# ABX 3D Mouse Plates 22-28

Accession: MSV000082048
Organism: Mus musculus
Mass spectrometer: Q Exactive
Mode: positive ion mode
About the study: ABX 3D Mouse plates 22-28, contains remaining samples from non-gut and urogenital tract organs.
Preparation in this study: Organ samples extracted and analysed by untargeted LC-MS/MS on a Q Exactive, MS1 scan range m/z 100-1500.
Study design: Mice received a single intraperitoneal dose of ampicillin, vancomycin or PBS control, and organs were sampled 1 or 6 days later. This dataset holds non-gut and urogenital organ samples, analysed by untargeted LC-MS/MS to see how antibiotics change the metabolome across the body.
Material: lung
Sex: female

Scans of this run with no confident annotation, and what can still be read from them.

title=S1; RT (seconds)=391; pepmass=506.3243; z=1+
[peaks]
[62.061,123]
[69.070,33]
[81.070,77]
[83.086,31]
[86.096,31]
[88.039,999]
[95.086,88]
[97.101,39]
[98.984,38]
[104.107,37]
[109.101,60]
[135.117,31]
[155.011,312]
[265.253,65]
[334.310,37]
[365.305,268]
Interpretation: A weak lead: LPE 20:2, C25H48NO7P, [M+H]+. Estimated probability 0.65.
Annotated peaks: 62.061 C2H8NO+; 81.070 C6H9+; 88.039 C3H6NO2+; 95.086 C7H11+; 109.101 C8H13+; 155.011 C3H8O5P+; 265.253 C18H33O+; 365.305 C23H41O3+ (loss of C2H8NO4P)

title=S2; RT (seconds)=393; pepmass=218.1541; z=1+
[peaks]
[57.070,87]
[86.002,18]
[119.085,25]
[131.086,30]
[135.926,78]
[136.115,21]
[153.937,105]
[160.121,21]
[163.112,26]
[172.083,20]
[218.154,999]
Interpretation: Ion formula probably C14H20NO+.

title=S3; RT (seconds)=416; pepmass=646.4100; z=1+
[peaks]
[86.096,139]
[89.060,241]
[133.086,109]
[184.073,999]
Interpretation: Ion formula probably C33H61NO9P+.
Annotated peaks: 86.096 C5H12N+; 184.073 C5H15NO4P+

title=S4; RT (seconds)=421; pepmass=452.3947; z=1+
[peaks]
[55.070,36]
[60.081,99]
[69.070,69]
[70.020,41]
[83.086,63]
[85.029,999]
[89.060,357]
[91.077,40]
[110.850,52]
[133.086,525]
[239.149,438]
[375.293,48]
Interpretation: [M+NH4]+ of C24H50O6; a weak lead is CCCCCCCCCCCCCCOCCOCCOCCOCCOCCO or something close to it. Likely class: Organooxygen compounds. This scan alone may not settle the call. Estimated probability 0.70.
Annotated peaks: 69.070 C5H9+; 83.086 C6H11+; 85.029 C4H5O2+; 239.149 C10H23O6+
Possible structures for C24H50O6 [M+NH4]+ (probability): CCCCCCCCCCCCCCOCCOCCOCCOCCOCCO (70%); other (30%)

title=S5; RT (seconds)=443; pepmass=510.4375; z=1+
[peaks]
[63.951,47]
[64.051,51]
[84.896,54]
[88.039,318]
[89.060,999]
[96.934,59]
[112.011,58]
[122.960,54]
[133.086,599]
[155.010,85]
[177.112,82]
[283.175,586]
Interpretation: Ion formula probably C27H60NO7+. Estimated probability 0.74.
Annotated peaks: 283.175 C12H27O7+

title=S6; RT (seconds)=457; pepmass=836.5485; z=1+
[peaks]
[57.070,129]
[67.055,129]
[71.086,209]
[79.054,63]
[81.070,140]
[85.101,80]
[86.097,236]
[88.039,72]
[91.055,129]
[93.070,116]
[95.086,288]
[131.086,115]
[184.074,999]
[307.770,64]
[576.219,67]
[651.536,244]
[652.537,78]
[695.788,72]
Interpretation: Ion formula probably C46H79NO10P+. Likely class: Glycerophospholipids. Estimated probability 0.69.
Annotated peaks: 57.070 C4H9+; 67.055 C5H7+; 71.086 C5H11+; 79.054 C6H7+; 81.070 C6H9+; 85.101 C6H13+; 86.097 C5H12N+; 88.039 C3H6NO2+; 91.055 C7H7+; 93.070 C7H9+; 95.086 C7H11+; 131.086 C10H11+; 184.074 C5H15NO4P+

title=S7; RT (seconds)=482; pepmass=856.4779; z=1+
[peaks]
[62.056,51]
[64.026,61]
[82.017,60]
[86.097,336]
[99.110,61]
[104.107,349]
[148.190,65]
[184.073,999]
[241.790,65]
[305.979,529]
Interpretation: Low-mass fragments fit 104.107 C5H14NO+, 86.097 C5H12N+. Formula: undetermined. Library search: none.

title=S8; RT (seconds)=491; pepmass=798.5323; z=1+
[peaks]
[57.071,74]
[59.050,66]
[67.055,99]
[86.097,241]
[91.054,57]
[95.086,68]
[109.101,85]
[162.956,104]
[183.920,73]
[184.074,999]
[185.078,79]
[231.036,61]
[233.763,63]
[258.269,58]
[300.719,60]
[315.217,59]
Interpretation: Ion formula probably C43H77NO10P+. Estimated probability 0.89.
Annotated peaks: 57.071 C4H9+; 59.050 C3H7O+; 67.055 C5H7+; 86.097 C5H12N+; 91.054 C7H7+; 95.086 C7H11+; 109.101 C8H13+; 184.074 C5H15NO4P+; 315.217 C17H31O5+

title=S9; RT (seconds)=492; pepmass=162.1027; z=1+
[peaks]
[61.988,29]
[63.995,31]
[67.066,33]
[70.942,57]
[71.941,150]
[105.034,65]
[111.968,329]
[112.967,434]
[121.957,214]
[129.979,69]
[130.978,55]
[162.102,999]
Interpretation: Likely inorganic or metal-containing ion. Estimated probability 0.80.

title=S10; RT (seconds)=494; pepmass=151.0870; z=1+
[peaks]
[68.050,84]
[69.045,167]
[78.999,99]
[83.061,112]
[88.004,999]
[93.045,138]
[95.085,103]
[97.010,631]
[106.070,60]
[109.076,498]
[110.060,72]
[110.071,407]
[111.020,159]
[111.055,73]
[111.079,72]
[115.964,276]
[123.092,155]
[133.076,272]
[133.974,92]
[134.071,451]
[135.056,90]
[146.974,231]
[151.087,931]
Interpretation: Likely formula C8H10N2O ([M+H]+, ion C8H11N2O+).

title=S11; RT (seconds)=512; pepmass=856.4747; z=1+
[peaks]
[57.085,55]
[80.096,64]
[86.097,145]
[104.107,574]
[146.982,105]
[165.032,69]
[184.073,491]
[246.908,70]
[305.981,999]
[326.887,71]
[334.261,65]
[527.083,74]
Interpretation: Low-mass fragments fit 104.107 C5H14NO+, 86.097 C5H12N+. Formula: undetermined. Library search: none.

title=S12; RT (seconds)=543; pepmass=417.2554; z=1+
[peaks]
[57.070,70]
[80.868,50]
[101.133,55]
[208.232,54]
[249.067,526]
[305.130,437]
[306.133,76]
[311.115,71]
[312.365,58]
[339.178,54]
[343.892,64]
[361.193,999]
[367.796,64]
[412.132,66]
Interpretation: Likely formula C25H37O3P ([M+H]+, ion C25H38O3P+). Likely class: Benzene and substituted derivatives. Estimated probability 0.88.
Annotated peaks: 57.070 C4H9+; 101.133 C7H17+; 249.067 C13H14O3P+ (loss of C12H24); 305.130 C17H22O3P+ (loss of C8H16); 361.193 C21H30O3P+ (loss of C4H8)
Possible structures for C25H37O3P [M+H]+ (probability): CC(C)(C)c1ccc(OP(C)(=O)Oc2ccc(C(C)(C)C)cc2C(C)(C)C)cc1 (in silico) (8%); Cc1ccc(OP(O)Oc2ccc(C(C)(C)C)cc2C(C)(C)C)c(C(C)(C)C)c1 (5%); Cc1cc(C(C)(C)C)ccc1OP(O)Oc1ccc(C(C)(C)C)cc1C(C)(C)C (4%); other (83%)

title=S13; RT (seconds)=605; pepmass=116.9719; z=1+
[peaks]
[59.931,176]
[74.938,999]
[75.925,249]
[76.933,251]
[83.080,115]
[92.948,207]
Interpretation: Likely inorganic or metal-containing ion. Estimated probability 0.80.

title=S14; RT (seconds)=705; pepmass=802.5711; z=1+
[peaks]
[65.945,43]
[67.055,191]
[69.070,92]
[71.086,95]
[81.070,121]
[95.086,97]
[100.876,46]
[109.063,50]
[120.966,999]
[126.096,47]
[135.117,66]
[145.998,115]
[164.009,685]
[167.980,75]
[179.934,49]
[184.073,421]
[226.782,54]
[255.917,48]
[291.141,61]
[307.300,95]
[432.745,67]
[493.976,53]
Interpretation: Ion formula probably C45H82NNaO7P+. This scan alone may not settle the call. Estimated probability 0.76.
Annotated peaks: 67.055 C5H7+; 69.070 C5H9+; 71.086 C5H11+; 81.070 C6H9+; 95.086 C7H11+; 109.063 C5H10NaO+; 135.117 C10H15+; 145.998 C2H6NNaO3P+; 164.009 C2H8NNaO4P+; 307.300 C21H39O+

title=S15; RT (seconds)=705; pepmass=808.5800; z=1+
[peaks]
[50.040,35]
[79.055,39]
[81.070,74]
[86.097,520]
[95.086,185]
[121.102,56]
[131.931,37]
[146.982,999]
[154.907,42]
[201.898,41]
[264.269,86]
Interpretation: Likely formula C44H84NO8P ([M+Na]+, ion C44H84NNaO8P+). Likely class: Glycerophospholipids. Estimated probability 0.81.
Annotated peaks: 81.070 C6H9+; 86.097 C5H12N+; 95.086 C7H11+; 121.102 C9H13+; 146.982 C2H5NaO4P+; 264.269 C18H34N+

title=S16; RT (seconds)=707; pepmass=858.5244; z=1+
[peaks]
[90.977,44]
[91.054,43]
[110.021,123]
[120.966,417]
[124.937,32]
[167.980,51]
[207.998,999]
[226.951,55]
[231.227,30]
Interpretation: Likely formula C46H78NO10P ([M+Na]+, ion C46H78NNaO10P+). Estimated probability 0.82.
Annotated peaks: 91.054 C7H7+; 110.021 C3H5NNaO2+; 207.998 C3H8NNaO6P+

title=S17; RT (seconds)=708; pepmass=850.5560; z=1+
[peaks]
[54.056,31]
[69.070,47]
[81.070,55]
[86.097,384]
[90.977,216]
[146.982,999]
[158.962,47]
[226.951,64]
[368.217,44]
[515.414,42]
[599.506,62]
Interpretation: Low-mass fragments fit 86.097 C5H12N+, 81.070 C6H9+. Formula: undetermined. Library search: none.
